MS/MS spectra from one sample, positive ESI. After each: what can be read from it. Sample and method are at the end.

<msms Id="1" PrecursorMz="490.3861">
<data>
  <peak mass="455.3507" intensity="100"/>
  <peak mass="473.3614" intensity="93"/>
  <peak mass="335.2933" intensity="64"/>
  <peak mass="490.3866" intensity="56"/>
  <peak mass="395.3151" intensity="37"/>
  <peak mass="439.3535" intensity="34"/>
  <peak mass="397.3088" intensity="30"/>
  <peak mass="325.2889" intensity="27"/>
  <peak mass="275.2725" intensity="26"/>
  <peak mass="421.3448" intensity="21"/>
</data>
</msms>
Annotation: Ion formula probably C30H52NO4+. Retention 588 s.
Annotated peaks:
- 490.3866 C30H52NO4+ precursor
- 473.3614 C30H49O4+ loss of NH3
- 455.3507 C30H47O3+ loss of H2O + NH3
- 397.3088 C27H41O2+ loss of C3H11NO2
- 395.3151 C24H43O4+ loss of C6H9N
- 335.2933 C22H39O2+
- 325.2889 C24H37+
- 275.2725 C20H35+

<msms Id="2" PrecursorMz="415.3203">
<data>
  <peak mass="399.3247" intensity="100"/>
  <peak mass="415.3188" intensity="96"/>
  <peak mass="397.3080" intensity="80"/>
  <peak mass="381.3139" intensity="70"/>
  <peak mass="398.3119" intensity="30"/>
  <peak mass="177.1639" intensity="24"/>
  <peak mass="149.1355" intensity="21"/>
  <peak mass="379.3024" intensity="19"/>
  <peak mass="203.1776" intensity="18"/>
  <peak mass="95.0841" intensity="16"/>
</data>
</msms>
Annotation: Ion formula C27H43O3+; adduct and structure open. Retention 609 s.

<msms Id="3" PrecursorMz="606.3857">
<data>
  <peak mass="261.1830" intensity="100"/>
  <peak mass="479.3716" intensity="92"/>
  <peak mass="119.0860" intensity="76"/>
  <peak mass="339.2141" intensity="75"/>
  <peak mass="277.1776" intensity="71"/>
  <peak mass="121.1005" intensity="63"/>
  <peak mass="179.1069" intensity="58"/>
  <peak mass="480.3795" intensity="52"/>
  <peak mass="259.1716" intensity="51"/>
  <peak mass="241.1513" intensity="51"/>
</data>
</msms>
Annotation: Not annotated. Retention 605 s.

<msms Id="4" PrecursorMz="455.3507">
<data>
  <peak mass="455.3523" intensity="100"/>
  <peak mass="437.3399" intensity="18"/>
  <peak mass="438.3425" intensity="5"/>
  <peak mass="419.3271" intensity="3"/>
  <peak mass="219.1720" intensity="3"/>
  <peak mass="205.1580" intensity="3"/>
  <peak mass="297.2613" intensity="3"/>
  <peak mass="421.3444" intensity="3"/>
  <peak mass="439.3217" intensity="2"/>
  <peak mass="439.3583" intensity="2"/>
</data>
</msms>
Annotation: Ion C30H47O3+, likely [M+H]+ of C30H46O3; structure open. Retention 613 s.
Annotated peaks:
- 455.3523 C30H47O3+ precursor
- 439.3217 C29H43O3+ loss of CH4
- 437.3399 C30H45O2+ loss of H2O
- 419.3271 C30H43O+ loss of 2 H2O
- 219.1720 C15H23O+
- 205.1580 C14H21O+

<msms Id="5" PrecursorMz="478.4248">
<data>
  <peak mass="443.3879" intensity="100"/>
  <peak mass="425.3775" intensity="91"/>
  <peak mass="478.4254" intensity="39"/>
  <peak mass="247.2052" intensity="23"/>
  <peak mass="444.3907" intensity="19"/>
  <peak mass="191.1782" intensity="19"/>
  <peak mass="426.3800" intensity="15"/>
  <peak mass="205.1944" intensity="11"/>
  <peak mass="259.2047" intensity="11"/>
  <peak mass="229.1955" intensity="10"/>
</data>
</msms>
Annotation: [M+NH4]+ of C30H52O3; a weak lead is Cabraleadiol, CC(C)(O)C1CCC(C)(C2CCC3(C)C2CCC2C4(C)CCC(O)C(C)(C)C4CCC23C)O1 or something close to it. Retention 606 s.
Ranked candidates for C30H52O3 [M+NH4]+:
- Cabraleadiol, CC(C)(O)C1CCC(C)(C2CCC3(C)C2CCC2C4(C)CCC(O)C(C)(C)C4CCC23C)O1, p=0.14
- C=C(CCC(O)C(C)(C)O)C1CCC2(C)C1CCC1C3(C)CCC(O)C(C)(C)C3CCC12C, p=0.04
- Protopanaxadiol, CC(C)=CCCC(C)(O)C1CCC2(C)C1C(O)CC1C3(C)CCC(O)C(C)(C)C3CCC12C, p=0.03
- none of these, p=0.79
Annotated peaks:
- 478.4254 C30H56NO3+ precursor
- 443.3879 C30H51O2+ loss of H2O + NH3
- 425.3775 C30H49O+ loss of 2 H2O + NH3
- 259.2047 C18H27O+
- 247.2052 C17H27O+
- 229.1955 C17H25+
- 205.1944 C15H25+

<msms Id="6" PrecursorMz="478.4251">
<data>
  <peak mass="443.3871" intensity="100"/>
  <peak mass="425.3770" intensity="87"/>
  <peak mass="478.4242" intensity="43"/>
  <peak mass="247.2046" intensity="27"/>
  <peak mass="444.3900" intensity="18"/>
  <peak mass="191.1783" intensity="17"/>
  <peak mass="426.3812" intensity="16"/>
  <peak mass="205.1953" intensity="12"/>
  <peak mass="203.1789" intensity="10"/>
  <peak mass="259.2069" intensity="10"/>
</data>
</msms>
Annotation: [M+NH4]+ of C30H52O3; a weak lead is Cabraleadiol, CC(C)(O)C1CCC(C)(C2CCC3(C)C2CCC2C4(C)CCC(O)C(C)(C)C4CCC23C)O1 or something close to it. Retention 610 s.
Ranked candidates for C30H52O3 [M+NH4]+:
- Cabraleadiol, CC(C)(O)C1CCC(C)(C2CCC3(C)C2CCC2C4(C)CCC(O)C(C)(C)C4CCC23C)O1, p=0.14
- C=C(CCC(O)C(C)(C)O)C1CCC2(C)C1CCC1C3(C)CCC(O)C(C)(C)C3CCC12C, p=0.04
- Protopanaxadiol, CC(C)=CCCC(C)(O)C1CCC2(C)C1C(O)CC1C3(C)CCC(O)C(C)(C)C3CCC12C, p=0.03
- none of these, p=0.79
Annotated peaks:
- 478.4242 C30H56NO3+ precursor
- 443.3871 C30H51O2+ loss of H2O + NH3
- 425.3770 C30H49O+ loss of 2 H2O + NH3
- 259.2069 C18H27O+
- 247.2046 C17H27O+
- 205.1953 C15H25+

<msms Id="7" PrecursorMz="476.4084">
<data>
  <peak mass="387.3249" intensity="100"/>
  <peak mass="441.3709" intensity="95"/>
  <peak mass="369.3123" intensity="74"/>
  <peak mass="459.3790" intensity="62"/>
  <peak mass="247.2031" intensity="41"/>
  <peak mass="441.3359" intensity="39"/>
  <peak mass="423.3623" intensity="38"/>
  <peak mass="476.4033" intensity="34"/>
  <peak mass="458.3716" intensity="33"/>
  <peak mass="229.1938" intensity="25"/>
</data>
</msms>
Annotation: Ion C30H54NO3+, likely [M+NH4]+ of C30H50O3; structure open. Retention 584 s.
Annotated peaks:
- 476.4033 C30H54NO3+ precursor
- 459.3790 C30H51O3+ loss of NH3
- 441.3709 C30H49O2+ loss of H2O + NH3
- 423.3623 C30H47O+ loss of 2 H2O + NH3
- 387.3249 C26H43O2+ loss of C4H11NO
- 247.2031 C17H27O+
- 229.1938 C17H25+

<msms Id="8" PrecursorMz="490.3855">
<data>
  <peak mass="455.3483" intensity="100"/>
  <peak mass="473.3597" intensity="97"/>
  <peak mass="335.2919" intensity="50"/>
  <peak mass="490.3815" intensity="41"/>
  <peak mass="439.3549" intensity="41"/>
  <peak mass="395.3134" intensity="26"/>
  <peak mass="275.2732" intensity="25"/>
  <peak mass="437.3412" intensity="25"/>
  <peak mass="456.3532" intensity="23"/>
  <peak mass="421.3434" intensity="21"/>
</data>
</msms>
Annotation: Ion formula probably C30H52NO4+. Retention 591 s.
Annotated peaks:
- 473.3597 C30H49O4+ loss of NH3
- 455.3483 C30H47O3+ loss of H2O + NH3
- 437.3412 C30H45O2+ loss of 2 H2O + NH3
- 395.3134 C24H43O4+ loss of C6H9N
- 335.2919 C22H39O2+
- 275.2732 C20H35+

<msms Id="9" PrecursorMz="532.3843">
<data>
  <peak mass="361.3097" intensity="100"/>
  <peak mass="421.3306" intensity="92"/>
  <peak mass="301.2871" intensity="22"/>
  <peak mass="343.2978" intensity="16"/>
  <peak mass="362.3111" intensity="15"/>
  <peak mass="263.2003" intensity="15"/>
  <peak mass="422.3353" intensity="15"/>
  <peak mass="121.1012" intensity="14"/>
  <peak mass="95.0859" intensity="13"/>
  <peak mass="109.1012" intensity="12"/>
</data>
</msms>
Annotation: Ion C28H54NO8+, likely [M+NH4]+ of C28H50O8; structure open. Retention 596 s.
Annotated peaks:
- 421.3306 C26H45O4+
- 263.2003 C17H27O2+
- 109.1012 C8H13+
- 95.0859 C7H11+

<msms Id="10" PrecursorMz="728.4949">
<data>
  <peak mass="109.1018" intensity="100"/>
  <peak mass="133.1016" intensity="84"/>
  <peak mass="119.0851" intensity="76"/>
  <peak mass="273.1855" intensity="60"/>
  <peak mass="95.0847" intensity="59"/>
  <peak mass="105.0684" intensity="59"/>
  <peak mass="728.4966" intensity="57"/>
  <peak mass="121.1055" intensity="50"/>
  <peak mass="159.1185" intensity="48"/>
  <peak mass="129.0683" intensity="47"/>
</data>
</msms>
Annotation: Ion formula probably C39H70NO11+. Retention 593 s.
Annotated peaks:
- 728.4966 C39H70NO11+ precursor
- 273.1855 C18H25O2+
- 133.1016 C10H13+
- 129.0683 C10H9+
- 119.0851 C9H11+
- 109.1018 C8H13+
- 105.0684 C8H9+
- 95.0847 C7H11+

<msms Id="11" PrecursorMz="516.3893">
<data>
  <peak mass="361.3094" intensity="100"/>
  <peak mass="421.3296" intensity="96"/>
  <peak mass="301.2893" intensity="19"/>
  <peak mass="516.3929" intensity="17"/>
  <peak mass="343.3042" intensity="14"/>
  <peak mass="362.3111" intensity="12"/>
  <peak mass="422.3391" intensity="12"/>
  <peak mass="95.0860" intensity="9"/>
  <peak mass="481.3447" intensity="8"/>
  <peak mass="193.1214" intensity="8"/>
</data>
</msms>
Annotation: By mass alone: 95.0860 C7H11+. Retention 587 s.

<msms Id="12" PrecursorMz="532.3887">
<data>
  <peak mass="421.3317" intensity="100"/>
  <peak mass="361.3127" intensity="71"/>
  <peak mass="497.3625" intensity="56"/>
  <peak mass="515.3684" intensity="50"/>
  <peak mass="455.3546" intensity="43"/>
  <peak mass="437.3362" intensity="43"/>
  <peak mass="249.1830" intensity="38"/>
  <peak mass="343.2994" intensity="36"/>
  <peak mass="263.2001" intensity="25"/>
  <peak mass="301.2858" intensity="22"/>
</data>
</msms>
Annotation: Unknown. Retention 609 s.

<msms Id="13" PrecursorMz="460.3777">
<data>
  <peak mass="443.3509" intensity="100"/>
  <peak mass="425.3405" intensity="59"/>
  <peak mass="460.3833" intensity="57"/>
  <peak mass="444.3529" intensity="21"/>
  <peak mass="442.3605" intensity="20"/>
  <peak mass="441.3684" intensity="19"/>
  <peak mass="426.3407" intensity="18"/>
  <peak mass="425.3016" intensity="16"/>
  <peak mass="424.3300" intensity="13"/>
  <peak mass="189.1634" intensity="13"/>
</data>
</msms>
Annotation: Ion C29H50NO3+, likely [M+NH4]+ of C29H46O3; structure open. Retention 584 s.
Annotated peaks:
- 443.3509 C29H47O3+ loss of NH3
- 426.3407 C28H44NO2+ loss of CH6O
- 425.3405 C29H45O2+ loss of H2O + NH3

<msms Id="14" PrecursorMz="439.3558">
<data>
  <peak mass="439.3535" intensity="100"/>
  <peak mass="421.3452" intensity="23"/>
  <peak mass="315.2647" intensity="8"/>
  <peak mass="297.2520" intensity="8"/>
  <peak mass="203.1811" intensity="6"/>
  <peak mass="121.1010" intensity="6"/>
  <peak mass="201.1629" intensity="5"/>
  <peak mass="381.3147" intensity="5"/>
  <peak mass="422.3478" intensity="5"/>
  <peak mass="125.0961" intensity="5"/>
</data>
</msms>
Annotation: Ion formula probably C30H47O2+. Retention 604 s.
Annotated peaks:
- 439.3535 C30H47O2+ precursor
- 421.3452 C30H45O+ loss of H2O
- 381.3147 C27H41O+ loss of C3H6O
- 315.2647 C22H35O+
- 201.1629 C15H21+
- 125.0961 C8H13O+

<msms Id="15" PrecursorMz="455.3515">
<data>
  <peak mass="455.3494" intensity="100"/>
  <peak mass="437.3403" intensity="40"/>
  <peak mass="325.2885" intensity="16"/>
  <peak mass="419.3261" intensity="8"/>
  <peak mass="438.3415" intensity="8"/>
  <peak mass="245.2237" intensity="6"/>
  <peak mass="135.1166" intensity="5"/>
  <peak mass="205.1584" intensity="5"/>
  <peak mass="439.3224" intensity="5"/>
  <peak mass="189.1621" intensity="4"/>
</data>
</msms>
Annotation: Ion C30H47O3+, likely [M+H]+ of C30H46O3; structure open. Retention 584 s.
Annotated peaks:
- 455.3494 C30H47O3+ precursor
- 439.3224 C29H43O3+ loss of CH4
- 437.3403 C30H45O2+ loss of H2O
- 419.3261 C30H43O+ loss of 2 H2O
- 325.2885 C24H37+
- 245.2237 C18H29+
- 205.1584 C14H21O+

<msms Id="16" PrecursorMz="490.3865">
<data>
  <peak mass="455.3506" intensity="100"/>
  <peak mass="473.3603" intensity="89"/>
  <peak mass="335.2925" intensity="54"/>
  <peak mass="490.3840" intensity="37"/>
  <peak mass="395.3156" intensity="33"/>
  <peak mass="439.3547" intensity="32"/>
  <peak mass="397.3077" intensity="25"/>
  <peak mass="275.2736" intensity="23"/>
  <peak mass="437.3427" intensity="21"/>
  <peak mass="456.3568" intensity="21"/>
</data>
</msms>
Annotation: Ion formula probably C30H52NO4+. Retention 589 s.
Annotated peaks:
- 490.3840 C30H52NO4+ precursor
- 473.3603 C30H49O4+ loss of NH3
- 455.3506 C30H47O3+ loss of H2O + NH3
- 437.3427 C30H45O2+ loss of 2 H2O + NH3
- 397.3077 C27H41O2+ loss of C3H11NO2
- 395.3156 C24H43O4+ loss of C6H9N
- 335.2925 C22H39O2+
- 275.2736 C20H35+

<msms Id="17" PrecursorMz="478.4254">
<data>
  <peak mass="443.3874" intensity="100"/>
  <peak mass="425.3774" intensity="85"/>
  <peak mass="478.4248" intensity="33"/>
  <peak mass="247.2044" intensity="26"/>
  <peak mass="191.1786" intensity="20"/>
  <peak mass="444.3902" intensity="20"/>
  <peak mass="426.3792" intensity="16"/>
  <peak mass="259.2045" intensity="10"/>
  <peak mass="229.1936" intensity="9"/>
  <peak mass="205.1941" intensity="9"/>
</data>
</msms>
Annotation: [M+NH4]+ of C30H52O3; a weak lead is Cabraleadiol, CC(C)(O)C1CCC(C)(C2CCC3(C)C2CCC2C4(C)CCC(O)C(C)(C)C4CCC23C)O1 or something close to it. Retention 607 s.
Ranked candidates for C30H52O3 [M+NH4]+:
- Cabraleadiol, CC(C)(O)C1CCC(C)(C2CCC3(C)C2CCC2C4(C)CCC(O)C(C)(C)C4CCC23C)O1, p=0.14
- C=C(CCC(O)C(C)(C)O)C1CCC2(C)C1CCC1C3(C)CCC(O)C(C)(C)C3CCC12C, p=0.04
- Protopanaxadiol, CC(C)=CCCC(C)(O)C1CCC2(C)C1C(O)CC1C3(C)CCC(O)C(C)(C)C3CCC12C, p=0.03
- none of these, p=0.79
Annotated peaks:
- 478.4248 C30H56NO3+ precursor
- 443.3874 C30H51O2+ loss of H2O + NH3
- 425.3774 C30H49O+ loss of 2 H2O + NH3
- 259.2045 C18H27O+
- 247.2044 C17H27O+
- 229.1936 C17H25+
- 205.1941 C15H25+

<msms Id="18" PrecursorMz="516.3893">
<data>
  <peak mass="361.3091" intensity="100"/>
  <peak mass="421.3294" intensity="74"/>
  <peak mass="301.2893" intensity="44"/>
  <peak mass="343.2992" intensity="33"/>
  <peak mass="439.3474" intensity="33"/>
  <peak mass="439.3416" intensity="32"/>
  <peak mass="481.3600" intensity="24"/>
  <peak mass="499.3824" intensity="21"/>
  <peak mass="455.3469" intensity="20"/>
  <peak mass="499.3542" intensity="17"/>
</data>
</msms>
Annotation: Unknown. Retention 612 s.

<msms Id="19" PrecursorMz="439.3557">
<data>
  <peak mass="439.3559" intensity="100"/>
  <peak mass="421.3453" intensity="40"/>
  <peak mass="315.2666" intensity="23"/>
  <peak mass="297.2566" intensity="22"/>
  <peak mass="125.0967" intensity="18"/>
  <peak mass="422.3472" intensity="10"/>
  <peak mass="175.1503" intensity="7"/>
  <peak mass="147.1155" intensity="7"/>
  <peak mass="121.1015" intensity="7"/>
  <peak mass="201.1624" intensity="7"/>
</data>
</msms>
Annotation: Ion C30H47O2+, likely [M+H]+ of C30H46O2; structure open. Retention 585 s.
Annotated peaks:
- 439.3559 C30H47O2+ precursor
- 421.3453 C30H45O+ loss of H2O
- 315.2666 C22H35O+
- 297.2566 C22H33+
- 201.1624 C15H21+
- 147.1155 C11H15+
- 125.0967 C8H13O+

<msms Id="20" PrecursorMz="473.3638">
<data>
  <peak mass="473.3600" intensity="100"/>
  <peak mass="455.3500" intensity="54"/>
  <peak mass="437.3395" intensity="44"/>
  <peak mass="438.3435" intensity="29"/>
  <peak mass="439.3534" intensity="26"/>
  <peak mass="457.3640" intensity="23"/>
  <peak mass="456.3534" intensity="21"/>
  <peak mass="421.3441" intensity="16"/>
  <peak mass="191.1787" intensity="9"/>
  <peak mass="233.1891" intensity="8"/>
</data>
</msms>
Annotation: Ion C30H49O4+, likely [M+H]+ of C30H48O4; structure open. A better scan would help confirm this. Retention 603 s.
Annotated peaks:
- 473.3600 C30H49O4+ precursor
- 455.3500 C30H47O3+ loss of H2O
- 437.3395 C30H45O2+ loss of 2 H2O
- 233.1891 C16H25O+

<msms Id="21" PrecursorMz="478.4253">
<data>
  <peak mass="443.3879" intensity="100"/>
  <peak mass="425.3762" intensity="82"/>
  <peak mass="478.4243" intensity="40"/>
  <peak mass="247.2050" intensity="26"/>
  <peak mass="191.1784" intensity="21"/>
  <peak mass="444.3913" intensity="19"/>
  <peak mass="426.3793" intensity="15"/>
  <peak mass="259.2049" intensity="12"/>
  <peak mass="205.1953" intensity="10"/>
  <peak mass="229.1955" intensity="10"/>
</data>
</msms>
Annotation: [M+NH4]+ of C30H52O3; a weak lead is Cabraleadiol, CC(C)(O)C1CCC(C)(C2CCC3(C)C2CCC2C4(C)CCC(O)C(C)(C)C4CCC23C)O1 or something close to it. Retention 608 s.
Ranked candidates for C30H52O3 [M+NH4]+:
- Cabraleadiol, CC(C)(O)C1CCC(C)(C2CCC3(C)C2CCC2C4(C)CCC(O)C(C)(C)C4CCC23C)O1, p=0.14
- C=C(CCC(O)C(C)(C)O)C1CCC2(C)C1CCC1C3(C)CCC(O)C(C)(C)C3CCC12C, p=0.04
- Protopanaxadiol, CC(C)=CCCC(C)(O)C1CCC2(C)C1C(O)CC1C3(C)CCC(O)C(C)(C)C3CCC12C, p=0.03
- none of these, p=0.79
Annotated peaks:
- 478.4243 C30H56NO3+ precursor
- 443.3879 C30H51O2+ loss of H2O + NH3
- 425.3762 C30H49O+ loss of 2 H2O + NH3
- 259.2049 C18H27O+
- 247.2050 C17H27O+
- 229.1955 C17H25+
- 205.1953 C15H25+

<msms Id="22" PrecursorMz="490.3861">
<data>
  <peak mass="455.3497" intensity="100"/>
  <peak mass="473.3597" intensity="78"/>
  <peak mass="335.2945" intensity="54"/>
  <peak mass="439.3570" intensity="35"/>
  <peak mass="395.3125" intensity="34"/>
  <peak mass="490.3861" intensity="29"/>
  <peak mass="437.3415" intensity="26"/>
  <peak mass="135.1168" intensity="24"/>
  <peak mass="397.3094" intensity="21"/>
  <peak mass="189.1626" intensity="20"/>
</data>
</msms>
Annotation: Ion formula probably C30H52NO4+. Retention 590 s.
Annotated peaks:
- 490.3861 C30H52NO4+ precursor
- 473.3597 C30H49O4+ loss of NH3
- 455.3497 C30H47O3+ loss of H2O + NH3
- 437.3415 C30H45O2+ loss of 2 H2O + NH3
- 397.3094 C27H41O2+ loss of C3H11NO2
- 395.3125 C24H43O4+ loss of C6H9N
- 335.2945 C22H39O2+

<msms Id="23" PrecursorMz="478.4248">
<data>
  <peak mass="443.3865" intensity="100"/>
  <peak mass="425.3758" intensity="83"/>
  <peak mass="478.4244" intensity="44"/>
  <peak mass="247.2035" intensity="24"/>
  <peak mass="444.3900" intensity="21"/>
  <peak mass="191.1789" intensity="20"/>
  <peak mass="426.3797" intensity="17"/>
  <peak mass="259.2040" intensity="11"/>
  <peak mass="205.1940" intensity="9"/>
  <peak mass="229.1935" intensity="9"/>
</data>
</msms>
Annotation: [M+NH4]+ of C30H52O3; a weak lead is Cabraleadiol, CC(C)(O)C1CCC(C)(C2CCC3(C)C2CCC2C4(C)CCC(O)C(C)(C)C4CCC23C)O1 or something close to it. Retention 604 s.
Ranked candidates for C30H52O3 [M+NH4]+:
- Cabraleadiol, CC(C)(O)C1CCC(C)(C2CCC3(C)C2CCC2C4(C)CCC(O)C(C)(C)C4CCC23C)O1, p=0.14
- C=C(CCC(O)C(C)(C)O)C1CCC2(C)C1CCC1C3(C)CCC(O)C(C)(C)C3CCC12C, p=0.04
- Protopanaxadiol, CC(C)=CCCC(C)(O)C1CCC2(C)C1C(O)CC1C3(C)CCC(O)C(C)(C)C3CCC12C, p=0.03
- none of these, p=0.79
Annotated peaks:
- 478.4244 C30H56NO3+ precursor
- 443.3865 C30H51O2+ loss of H2O + NH3
- 425.3758 C30H49O+ loss of 2 H2O + NH3
- 259.2040 C18H27O+
- 247.2035 C17H27O+
- 229.1935 C17H25+
- 205.1940 C15H25+

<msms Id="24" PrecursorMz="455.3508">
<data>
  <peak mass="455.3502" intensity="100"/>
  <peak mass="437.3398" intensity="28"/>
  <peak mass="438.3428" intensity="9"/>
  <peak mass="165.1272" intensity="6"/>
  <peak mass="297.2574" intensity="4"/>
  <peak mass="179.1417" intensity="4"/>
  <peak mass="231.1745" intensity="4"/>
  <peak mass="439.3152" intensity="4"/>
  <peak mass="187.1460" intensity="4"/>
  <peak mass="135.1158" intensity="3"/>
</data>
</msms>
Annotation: Ion C30H47O3+, likely [M+H]+ of C30H46O3; structure open. Retention 599 s.
Annotated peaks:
- 455.3502 C30H47O3+ precursor
- 439.3152 C29H43O3+ loss of CH4
- 437.3398 C30H45O2+ loss of H2O
- 297.2574 C22H33+
- 231.1745 C16H23O+
- 187.1460 C14H19+
- 179.1417 C12H19O+
- 165.1272 C11H17O+

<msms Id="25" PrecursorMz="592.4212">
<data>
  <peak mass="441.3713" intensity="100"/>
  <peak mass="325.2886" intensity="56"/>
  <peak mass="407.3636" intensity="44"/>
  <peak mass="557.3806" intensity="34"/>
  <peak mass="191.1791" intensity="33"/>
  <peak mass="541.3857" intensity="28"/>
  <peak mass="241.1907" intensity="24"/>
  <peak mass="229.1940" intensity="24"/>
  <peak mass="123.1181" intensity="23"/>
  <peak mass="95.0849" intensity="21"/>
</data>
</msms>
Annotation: Ion C34H58NO7+, likely [M+NH4]+ of C34H54O7; structure open. Retention 610 s.
Annotated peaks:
- 557.3806 C34H53O6+ loss of H2O + NH3
- 441.3713 C30H49O2+
- 407.3636 C30H47+
- 325.2886 C24H37+
- 229.1940 C17H25+
- 95.0849 C7H11+

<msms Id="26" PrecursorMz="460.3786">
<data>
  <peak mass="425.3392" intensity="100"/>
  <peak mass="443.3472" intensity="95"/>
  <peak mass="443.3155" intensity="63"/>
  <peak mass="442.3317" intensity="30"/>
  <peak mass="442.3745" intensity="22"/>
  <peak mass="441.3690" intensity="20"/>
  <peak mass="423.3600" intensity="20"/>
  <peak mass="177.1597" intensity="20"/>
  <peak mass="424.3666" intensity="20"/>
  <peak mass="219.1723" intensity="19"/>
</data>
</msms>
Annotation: Ion formula probably C29H50NO3+. Retention 601 s.
Annotated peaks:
- 443.3472 C29H47O3+ loss of NH3
- 425.3392 C29H45O2+ loss of H2O + NH3
- 219.1723 C15H23O+

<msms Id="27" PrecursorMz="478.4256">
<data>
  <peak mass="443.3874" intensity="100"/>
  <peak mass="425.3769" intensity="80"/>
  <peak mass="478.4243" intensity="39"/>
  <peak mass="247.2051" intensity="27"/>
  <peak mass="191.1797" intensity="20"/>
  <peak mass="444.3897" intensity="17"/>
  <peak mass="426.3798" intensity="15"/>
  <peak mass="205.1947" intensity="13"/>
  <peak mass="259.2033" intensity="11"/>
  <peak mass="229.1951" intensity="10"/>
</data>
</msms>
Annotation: [M+NH4]+ of C30H52O3; a weak lead is Cabraleadiol, CC(C)(O)C1CCC(C)(C2CCC3(C)C2CCC2C4(C)CCC(O)C(C)(C)C4CCC23C)O1 or something close to it. Retention 610 s.
Ranked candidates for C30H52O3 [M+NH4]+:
- Cabraleadiol, CC(C)(O)C1CCC(C)(C2CCC3(C)C2CCC2C4(C)CCC(O)C(C)(C)C4CCC23C)O1, p=0.14
- C=C(CCC(O)C(C)(C)O)C1CCC2(C)C1CCC1C3(C)CCC(O)C(C)(C)C3CCC12C, p=0.04
- Protopanaxadiol, CC(C)=CCCC(C)(O)C1CCC2(C)C1C(O)CC1C3(C)CCC(O)C(C)(C)C3CCC12C, p=0.03
- none of these, p=0.79
Annotated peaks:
- 478.4243 C30H56NO3+ precursor
- 443.3874 C30H51O2+ loss of H2O + NH3
- 425.3769 C30H49O+ loss of 2 H2O + NH3
- 259.2033 C18H27O+
- 247.2051 C17H27O+
- 229.1951 C17H25+
- 205.1947 C15H25+

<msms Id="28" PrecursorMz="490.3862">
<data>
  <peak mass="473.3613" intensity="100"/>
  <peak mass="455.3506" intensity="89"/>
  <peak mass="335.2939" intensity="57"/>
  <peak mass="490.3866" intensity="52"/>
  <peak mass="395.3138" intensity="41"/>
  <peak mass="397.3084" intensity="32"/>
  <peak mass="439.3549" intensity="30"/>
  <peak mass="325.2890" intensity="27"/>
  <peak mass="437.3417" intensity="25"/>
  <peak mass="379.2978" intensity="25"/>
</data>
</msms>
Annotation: Ion formula probably C30H52NO4+. Retention 587 s.
Annotated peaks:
- 490.3866 C30H52NO4+ precursor
- 473.3613 C30H49O4+ loss of NH3
- 455.3506 C30H47O3+ loss of H2O + NH3
- 437.3417 C30H45O2+ loss of 2 H2O + NH3
- 397.3084 C27H41O2+ loss of C3H11NO2
- 395.3138 C24H43O4+ loss of C6H9N
- 379.2978 C27H39O+
- 335.2939 C22H39O2+
- 325.2890 C24H37+

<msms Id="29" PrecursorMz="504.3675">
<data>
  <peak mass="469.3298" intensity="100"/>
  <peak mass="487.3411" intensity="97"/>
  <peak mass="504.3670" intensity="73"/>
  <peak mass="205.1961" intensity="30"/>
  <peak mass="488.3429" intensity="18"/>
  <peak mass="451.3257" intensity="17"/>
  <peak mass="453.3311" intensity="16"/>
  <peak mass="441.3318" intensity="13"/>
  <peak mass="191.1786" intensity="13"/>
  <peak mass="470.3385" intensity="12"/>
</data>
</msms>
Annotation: Ion C30H50NO5+, likely [M+NH4]+ of C30H46O5; structure open. Retention 582 s.
Annotated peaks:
- 504.3670 C30H50NO5+ precursor
- 487.3411 C30H47O5+ loss of NH3
- 469.3298 C30H45O4+ loss of H2O + NH3
- 441.3318 C29H45O3+ loss of CH5NO2
- 205.1961 C15H25+

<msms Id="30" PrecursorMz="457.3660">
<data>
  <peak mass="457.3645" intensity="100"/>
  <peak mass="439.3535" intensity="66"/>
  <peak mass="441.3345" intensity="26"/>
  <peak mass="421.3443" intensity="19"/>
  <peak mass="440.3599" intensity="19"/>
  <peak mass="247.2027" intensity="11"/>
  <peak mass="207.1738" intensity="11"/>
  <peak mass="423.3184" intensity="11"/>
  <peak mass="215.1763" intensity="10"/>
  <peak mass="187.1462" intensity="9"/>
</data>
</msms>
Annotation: Ion C30H49O3+, likely [M+H]+ of C30H48O3; structure open. Retention 603 s.
Annotated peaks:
- 457.3645 C30H49O3+ precursor
- 441.3345 C29H45O3+ loss of CH4
- 439.3535 C30H47O2+ loss of H2O
- 421.3443 C30H45O+ loss of 2 H2O
- 247.2027 C17H27O+
- 207.1738 C14H23O+
- 187.1462 C14H19+

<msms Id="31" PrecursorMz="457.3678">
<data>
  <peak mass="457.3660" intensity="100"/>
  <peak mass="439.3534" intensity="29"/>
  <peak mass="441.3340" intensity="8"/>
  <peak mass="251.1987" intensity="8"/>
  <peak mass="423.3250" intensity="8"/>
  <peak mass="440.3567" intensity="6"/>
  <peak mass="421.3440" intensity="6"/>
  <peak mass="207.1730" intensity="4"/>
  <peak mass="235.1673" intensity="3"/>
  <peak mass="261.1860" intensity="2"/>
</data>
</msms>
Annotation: Ion C30H49O3+, likely [M+H]+ of C30H48O3; structure open. Retention 578 s.
Annotated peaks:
- 457.3660 C30H49O3+ precursor
- 441.3340 C29H45O3+ loss of CH4
- 439.3534 C30H47O2+ loss of H2O
- 423.3250 C29H43O2+ loss of CH6O
- 421.3440 C30H45O+ loss of 2 H2O
- 261.1860 C17H25O2+
- 251.1987 C16H27O2+
- 235.1673 C15H23O2+
- 207.1730 C14H23O+

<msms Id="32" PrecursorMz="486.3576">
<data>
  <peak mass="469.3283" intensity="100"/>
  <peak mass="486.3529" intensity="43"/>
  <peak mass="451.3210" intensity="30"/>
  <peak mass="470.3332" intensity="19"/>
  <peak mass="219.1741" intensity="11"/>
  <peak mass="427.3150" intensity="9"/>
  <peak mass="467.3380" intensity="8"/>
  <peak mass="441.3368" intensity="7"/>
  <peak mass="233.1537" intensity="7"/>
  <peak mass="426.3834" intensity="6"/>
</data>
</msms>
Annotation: Ion C30H48NO4+, likely [M+NH4]+ of C30H44O4; structure open. Retention 615 s.
Annotated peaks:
- 486.3529 C30H48NO4+ precursor
- 469.3283 C30H45O4+ loss of NH3
- 451.3210 C30H43O3+ loss of H2O + NH3
- 441.3368 C29H45O3+ loss of CH3NO
- 427.3150 C28H43O3+ loss of C2H5NO
- 233.1537 C15H21O2+
- 219.1741 C15H23O+

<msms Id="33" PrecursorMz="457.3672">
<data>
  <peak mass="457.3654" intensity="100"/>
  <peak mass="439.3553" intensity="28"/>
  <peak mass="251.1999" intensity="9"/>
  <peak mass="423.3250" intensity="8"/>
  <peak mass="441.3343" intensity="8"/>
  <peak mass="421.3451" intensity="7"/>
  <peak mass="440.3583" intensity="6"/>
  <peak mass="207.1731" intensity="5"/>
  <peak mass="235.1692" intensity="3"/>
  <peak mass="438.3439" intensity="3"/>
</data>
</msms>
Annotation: Ion C30H49O3+, likely [M+H]+ of C30H48O3; structure open. Retention 579 s.
Annotated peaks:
- 457.3654 C30H49O3+ precursor
- 441.3343 C29H45O3+ loss of CH4
- 439.3553 C30H47O2+ loss of H2O
- 423.3250 C29H43O2+ loss of CH6O
- 421.3451 C30H45O+ loss of 2 H2O
- 251.1999 C16H27O2+
- 235.1692 C15H23O2+
- 207.1731 C14H23O+

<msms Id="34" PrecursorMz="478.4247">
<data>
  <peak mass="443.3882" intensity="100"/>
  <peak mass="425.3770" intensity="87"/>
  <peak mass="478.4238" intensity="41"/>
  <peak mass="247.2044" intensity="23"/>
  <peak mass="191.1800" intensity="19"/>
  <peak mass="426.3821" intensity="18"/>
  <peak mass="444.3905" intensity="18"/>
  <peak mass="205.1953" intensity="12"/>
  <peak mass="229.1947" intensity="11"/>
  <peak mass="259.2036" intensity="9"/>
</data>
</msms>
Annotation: [M+NH4]+ of C30H52O3; a weak lead is Cabraleadiol, CC(C)(O)C1CCC(C)(C2CCC3(C)C2CCC2C4(C)CCC(O)C(C)(C)C4CCC23C)O1 or something close to it. Retention 611 s.
Ranked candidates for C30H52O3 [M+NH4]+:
- Cabraleadiol, CC(C)(O)C1CCC(C)(C2CCC3(C)C2CCC2C4(C)CCC(O)C(C)(C)C4CCC23C)O1, p=0.14
- C=C(CCC(O)C(C)(C)O)C1CCC2(C)C1CCC1C3(C)CCC(O)C(C)(C)C3CCC12C, p=0.04
- Protopanaxadiol, CC(C)=CCCC(C)(O)C1CCC2(C)C1C(O)CC1C3(C)CCC(O)C(C)(C)C3CCC12C, p=0.03
- none of these, p=0.79
Annotated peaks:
- 478.4238 C30H56NO3+ precursor
- 443.3882 C30H51O2+ loss of H2O + NH3
- 425.3770 C30H49O+ loss of 2 H2O + NH3
- 259.2036 C18H27O+
- 247.2044 C17H27O+
- 229.1947 C17H25+
- 205.1953 C15H25+

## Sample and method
Organism or sample type: Euphorbia fiherenensis
MS platform: Maxis II q-TOF
Preparation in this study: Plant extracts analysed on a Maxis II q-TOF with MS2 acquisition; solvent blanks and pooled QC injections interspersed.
Data set: Various plant parts
